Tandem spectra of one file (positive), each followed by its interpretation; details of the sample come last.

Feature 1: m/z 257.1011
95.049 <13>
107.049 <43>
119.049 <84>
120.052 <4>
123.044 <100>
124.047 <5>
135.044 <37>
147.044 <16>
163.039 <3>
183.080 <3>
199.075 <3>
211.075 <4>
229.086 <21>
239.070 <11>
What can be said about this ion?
Precursor loses C6H10O5 to 95.049. Low-mass fragments fit 123.044 C7H7O2+, 107.049 C7H7O+, 95.049 C6H7O+. Formula candidates: C12H17O6+ 0.18. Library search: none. Elutes at 410 s.

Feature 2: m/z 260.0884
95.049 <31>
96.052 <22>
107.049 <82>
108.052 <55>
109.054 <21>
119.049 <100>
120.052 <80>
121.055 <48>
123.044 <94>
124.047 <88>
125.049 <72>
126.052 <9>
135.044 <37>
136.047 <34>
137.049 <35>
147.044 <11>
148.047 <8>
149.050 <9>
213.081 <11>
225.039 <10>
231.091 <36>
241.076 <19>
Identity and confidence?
Low-mass fragments fit 123.044 C7H7O2+, 107.049 C7H7O+, 95.049 C6H7O+. No formula scored well. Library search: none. Elutes at 418 s.

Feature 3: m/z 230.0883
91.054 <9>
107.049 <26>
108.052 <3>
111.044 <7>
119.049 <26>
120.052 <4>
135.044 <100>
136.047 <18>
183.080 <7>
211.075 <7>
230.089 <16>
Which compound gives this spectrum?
Tentatively O=C1C=C(C=Cc2ccc(O)cc2)C=C(O)C1 (C14H12O3, [M+H]+). What was isolated is the M+1 isotope of that ion. Elutes at 409 s.

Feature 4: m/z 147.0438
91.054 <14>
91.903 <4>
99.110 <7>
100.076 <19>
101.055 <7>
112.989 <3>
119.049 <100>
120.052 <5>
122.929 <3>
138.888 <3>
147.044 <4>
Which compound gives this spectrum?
Precursor loses CO to 119.049. Composition C9H7O2+; not identified further. A better scan would help confirm this. Elutes at 412 s.

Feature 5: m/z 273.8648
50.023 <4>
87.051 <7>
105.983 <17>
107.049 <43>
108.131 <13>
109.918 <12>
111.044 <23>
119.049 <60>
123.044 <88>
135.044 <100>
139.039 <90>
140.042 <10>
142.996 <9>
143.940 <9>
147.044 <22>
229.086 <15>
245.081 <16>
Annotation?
No formula scored well. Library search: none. Elutes at 417 s.

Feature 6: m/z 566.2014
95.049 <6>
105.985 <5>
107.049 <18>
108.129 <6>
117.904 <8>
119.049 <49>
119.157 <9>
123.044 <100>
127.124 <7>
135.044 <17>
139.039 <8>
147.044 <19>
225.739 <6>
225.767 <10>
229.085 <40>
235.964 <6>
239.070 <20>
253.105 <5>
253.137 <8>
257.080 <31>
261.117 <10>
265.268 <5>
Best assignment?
Low-mass fragments fit 139.039 C7H7O3+, 123.044 C7H7O2+, 107.049 C7H7O+, 95.049 C6H7O+. Formula candidates: C22H36N3O12S+ 0.49. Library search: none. Elutes at 413 s.

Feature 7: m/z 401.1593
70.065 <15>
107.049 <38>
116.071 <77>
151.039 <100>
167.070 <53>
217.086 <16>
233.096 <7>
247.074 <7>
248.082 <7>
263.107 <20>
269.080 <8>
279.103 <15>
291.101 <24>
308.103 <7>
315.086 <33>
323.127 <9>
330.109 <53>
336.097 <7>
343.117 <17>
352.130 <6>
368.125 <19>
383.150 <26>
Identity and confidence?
Low-mass fragments fit 167.070 C9H11O3+, 116.071 C5H10NO2+, 107.049 C7H7O+, 70.065 C4H8N+. No formula scored well. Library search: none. Elutes at 415 s.

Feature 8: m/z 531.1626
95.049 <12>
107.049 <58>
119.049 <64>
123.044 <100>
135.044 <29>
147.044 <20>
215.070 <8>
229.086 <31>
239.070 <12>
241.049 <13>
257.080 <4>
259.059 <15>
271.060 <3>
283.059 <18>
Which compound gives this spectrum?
Ion formula probably C30H27O9+. Another ion of the same compound would help confirm this. Elutes at 411 s.

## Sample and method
The study covers: Aspergillaceae sp., Meruliaceae sp.
Instrument: Q Exactive Plus
Study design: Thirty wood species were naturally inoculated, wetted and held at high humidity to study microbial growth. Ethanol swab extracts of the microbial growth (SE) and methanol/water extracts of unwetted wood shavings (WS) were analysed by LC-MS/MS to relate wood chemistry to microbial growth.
Material: unwetted wood shavings
Extract: 50/50 methanol/water
Dataset: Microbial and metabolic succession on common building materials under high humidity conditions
